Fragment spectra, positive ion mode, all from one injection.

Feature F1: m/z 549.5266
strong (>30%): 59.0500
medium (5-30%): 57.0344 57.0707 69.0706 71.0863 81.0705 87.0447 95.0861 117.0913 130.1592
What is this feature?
Low-mass fragments fit 130.1592 C8H20N+, 117.0913 C6H13O2+, 95.0861 C7H11+, 87.0447 C4H7O2+, 81.0705 C6H9+, 71.0863 C5H11+, 69.0706 C5H9+, 59.0500 C3H7O+, 57.0707 C4H9+. Retention 3724 s.

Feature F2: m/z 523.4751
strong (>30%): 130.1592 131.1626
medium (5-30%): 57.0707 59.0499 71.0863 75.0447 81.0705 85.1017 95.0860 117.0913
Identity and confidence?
Low-mass fragments fit 130.1592 C8H20N+, 117.0913 C6H13O2+, 95.0860 C7H11+, 85.1017 C6H13+, 81.0705 C6H9+, 75.0447 C3H7O2+, 71.0863 C5H11+, 59.0499 C3H7O+, 57.0707 C4H9+. Retention 3724 s.

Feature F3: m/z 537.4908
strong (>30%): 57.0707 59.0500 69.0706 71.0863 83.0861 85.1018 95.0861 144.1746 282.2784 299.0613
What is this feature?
Low-mass fragments fit 144.1746 C9H22N+, 95.0861 C7H11+, 85.1018 C6H13+, 83.0861 C6H11+, 71.0863 C5H11+, 69.0706 C5H9+, 59.0500 C3H7O+, 57.0707 C4H9+. Retention 3725 s.

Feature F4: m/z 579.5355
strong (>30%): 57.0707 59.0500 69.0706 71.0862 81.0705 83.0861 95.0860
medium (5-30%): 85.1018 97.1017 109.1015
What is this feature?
Low-mass fragments fit 109.1015 C8H13+, 97.1017 C7H13+, 95.0860 C7H11+, 85.1018 C6H13+, 83.0861 C6H11+, 81.0705 C6H9+, 71.0862 C5H11+, 69.0706 C5H9+, 59.0500 C3H7O+, 57.0707 C4H9+. Retention 3729 s.

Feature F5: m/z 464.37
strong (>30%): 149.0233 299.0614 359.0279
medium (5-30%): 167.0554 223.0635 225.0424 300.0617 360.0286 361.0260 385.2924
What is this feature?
No confident match or formula. Retention 3730 s.

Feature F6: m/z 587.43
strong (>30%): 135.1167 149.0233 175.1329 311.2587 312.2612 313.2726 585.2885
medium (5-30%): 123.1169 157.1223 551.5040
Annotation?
Low-mass fragments fit 123.1169 C9H15+. Retention 3731 s.

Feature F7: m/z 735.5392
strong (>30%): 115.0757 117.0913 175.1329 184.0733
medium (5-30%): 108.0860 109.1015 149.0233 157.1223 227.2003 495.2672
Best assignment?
Low-mass fragments fit 117.0913 C6H13O2+, 115.0757 C6H11O2+, 109.1015 C8H13+. Retention 3732 s.

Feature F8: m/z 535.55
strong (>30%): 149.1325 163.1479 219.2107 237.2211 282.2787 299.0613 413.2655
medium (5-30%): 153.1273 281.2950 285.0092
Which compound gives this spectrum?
Low-mass fragments fit 149.1325 C11H17+. Retention 3733 s.

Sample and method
Sample origin: Theonella swinhoei
MS platform: Q Exactive
Preparation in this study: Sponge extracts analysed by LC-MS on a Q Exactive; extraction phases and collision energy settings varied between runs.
Study: Theonella swinhoei (white chemotype)
